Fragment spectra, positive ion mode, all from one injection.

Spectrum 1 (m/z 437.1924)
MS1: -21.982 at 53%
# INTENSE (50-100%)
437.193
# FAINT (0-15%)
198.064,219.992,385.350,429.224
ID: Best ion formula, uncertain: C24H30NaO6+. Another ion of the same compound would help confirm this. RT 3.9 min. CE 25.

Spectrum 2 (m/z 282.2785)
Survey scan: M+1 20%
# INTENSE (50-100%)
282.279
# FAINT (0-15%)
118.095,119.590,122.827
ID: Best ion formula, uncertain: C18H36NO+. A better scan would help confirm this. RT 11.3 min. CE 25.

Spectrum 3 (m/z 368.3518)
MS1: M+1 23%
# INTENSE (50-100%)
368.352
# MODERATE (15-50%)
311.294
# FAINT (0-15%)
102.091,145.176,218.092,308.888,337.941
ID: Best ion formula, uncertain: C23H46NO2+. (p = 0.75). RT 11.8 min. CE 25.
Fragment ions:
- 368.352 = C23H46NO2+ precursor
- 311.294 = C20H39O2+ (loss of C3H7N)
- 102.091 = C5H12NO+

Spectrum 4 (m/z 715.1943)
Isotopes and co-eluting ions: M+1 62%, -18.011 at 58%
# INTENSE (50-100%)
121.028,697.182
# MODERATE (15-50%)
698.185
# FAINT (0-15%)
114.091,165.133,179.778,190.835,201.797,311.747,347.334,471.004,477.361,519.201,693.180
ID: Mass differences fit H2O to 697.182. RT 12.4 min. CE 25.

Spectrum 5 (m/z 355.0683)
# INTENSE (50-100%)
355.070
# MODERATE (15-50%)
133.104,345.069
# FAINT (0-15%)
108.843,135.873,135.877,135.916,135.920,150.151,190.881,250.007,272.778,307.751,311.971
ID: Likely inorganic or metal-containing ion. (p = 0.65). RT 12.5 min. CE 25.

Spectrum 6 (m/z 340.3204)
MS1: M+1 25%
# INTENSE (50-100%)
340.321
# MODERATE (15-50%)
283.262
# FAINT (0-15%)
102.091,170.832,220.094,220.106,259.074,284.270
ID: Best ion formula, uncertain: C21H42NO2+. (p = 0.74). RT 13.0 min. CE 25.
Fragment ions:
- 340.321 = C21H42NO2+ precursor
- 283.262 = C18H35O2+ (loss of C3H7N)
- 102.091 = C5H12NO+

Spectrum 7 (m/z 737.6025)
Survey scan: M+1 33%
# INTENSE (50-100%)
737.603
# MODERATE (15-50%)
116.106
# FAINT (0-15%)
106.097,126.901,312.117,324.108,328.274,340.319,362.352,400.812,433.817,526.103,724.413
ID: No annotation. RT 13.1 min. CE 25.

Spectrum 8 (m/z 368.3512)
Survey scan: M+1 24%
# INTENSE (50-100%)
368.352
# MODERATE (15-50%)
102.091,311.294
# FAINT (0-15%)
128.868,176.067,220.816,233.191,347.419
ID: Best ion formula, uncertain: C23H46NO2+. (p = 0.71). RT 15.0 min. CE 25.
Fragment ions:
- 368.352 = C23H46NO2+ precursor
- 311.294 = C20H39O2+ (loss of C3H7N)
- 102.091 = C5H12NO+

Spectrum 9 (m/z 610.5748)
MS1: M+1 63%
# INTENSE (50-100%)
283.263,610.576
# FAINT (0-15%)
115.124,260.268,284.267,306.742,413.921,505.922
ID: Best ion formula, uncertain: C38H76NO4+. A better scan would help confirm this. RT 15.8 min. CE 25.

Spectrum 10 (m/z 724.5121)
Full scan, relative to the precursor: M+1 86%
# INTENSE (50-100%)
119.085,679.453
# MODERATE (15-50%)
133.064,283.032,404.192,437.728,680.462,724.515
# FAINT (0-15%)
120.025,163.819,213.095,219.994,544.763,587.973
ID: Mass differences fit C2H7N to 679.453. RT 15.8 min. CE 25.

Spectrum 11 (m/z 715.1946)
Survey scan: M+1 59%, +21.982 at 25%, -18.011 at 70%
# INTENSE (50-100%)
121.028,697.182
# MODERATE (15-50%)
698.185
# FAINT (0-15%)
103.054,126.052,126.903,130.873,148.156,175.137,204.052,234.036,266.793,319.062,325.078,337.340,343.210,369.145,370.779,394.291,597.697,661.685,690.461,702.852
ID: Mass differences fit H2O to 697.182. RT 16.0 min. CE 25.

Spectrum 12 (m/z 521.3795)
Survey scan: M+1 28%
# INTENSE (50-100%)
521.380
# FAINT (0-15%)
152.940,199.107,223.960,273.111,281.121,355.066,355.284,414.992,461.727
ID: Best ion formula, uncertain: C29H54NaO6+. A better scan would help confirm this. RT 16.7 min. CE 25.

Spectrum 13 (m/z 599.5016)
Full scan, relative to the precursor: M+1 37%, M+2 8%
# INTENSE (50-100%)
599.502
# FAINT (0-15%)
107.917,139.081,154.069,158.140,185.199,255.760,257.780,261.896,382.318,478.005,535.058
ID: Best ion formula, uncertain: C39H67O4+. A better scan would help confirm this. RT 16.8 min. CE 25.

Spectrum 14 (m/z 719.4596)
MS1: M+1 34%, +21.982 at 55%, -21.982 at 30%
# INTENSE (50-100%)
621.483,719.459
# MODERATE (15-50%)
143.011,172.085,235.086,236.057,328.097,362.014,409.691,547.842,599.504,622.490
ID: Best ion formula, uncertain: C39H69NaO8P+. A better scan would help confirm this. (p = 0.70). RT 16.9 min. CE 25.
Fragment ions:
- 719.459 = C39H69NaO8P+ precursor
- 622.490 = C39H67NaO4+•
- 621.483 = C39H66NaO4+ (loss of H3PO4)
- 236.057 = C10H14NaO3P+•
- 172.085 = C10H13NaO+•

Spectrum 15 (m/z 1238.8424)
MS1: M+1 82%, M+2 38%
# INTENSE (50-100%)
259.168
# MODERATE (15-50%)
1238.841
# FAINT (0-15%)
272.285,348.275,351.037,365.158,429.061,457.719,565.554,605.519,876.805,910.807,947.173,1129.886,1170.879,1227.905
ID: Best ion formula, uncertain: C63H113N11NaO12+. (p = 0.57). RT 17.3 min. CE 25.
Chance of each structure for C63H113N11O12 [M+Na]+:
- Alisporivir, CC=CCC(C)C(O)C1C(=O)NC(CC)C(=O)N(C)C(C)C(=O)N(CC)C(C(C)C)C(=O)NC(C(C)C)C(=O)N(C)C(CC(C)C)C(=O)NC(C)C(=O)NC(C)C(=O)N(C)C(CC(C)C)C(=O)N(C)C(CC(C)C)C(=O)N(C)C(C(C)C)C(=O)N1C: 30%
- CC=CCC(C)C(O)C1C(=O)NC(CC)C(=O)N(C)C(C)C(=O)N(C)C(CC(C)C)C(=O)NC(C(C)C)C(=O)N(C)C(CC(C)C)C(=O)NC(C)C(=O)NC(C)C(=O)N(C)C(CC(C)C)C(=O)N(C)C(CC(C)C)C(=O)N(C)C(C(C)C)C(=O)N1C: 4%
- not listed: 66%
Fragment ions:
- 1238.841 = C63H113N11NaO12+ precursor
- 259.168 = C17H23O2+

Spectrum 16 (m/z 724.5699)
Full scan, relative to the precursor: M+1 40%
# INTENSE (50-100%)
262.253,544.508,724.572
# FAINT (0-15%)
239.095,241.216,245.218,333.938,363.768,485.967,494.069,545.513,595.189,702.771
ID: Best ion formula, uncertain: C42H78NO8+. RT 17.8 min. CE 25.

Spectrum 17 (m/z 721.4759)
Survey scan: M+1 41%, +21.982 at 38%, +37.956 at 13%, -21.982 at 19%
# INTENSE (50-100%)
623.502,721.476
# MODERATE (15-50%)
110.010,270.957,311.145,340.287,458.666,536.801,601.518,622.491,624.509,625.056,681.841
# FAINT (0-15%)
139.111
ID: Best ion formula, uncertain: C39H71NaO8P+. RT 17.8 min. CE 25.

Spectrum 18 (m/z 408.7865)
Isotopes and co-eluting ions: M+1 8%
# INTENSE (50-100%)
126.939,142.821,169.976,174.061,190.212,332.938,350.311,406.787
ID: Likely inorganic or metal-containing ion. (p = 0.65). RT 18.1 min. CE 25.

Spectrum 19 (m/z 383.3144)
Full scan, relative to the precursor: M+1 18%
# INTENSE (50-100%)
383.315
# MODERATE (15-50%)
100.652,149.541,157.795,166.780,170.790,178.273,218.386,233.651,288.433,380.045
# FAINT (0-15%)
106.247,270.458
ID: Best ion formula, uncertain: C23H43O4+. A better scan would help confirm this. Some main peaks are unassigned, so the spectrum may be mixed. RT 18.2 min. CE 25.

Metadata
Organism: Hevea spruceana
Instrument: Thermo LTQ XL
Run details: method: positive mode, reversed phase C18; material: latex; chromatography: Reversed phase; CERI L-column3 C18 Metal-Free column (100 x 2mm, 2µm); species: H. spruceana
Dataset: Comprehensive lipidomic analysis of six Hevea species and varieties related to latex biosynthesis
Repository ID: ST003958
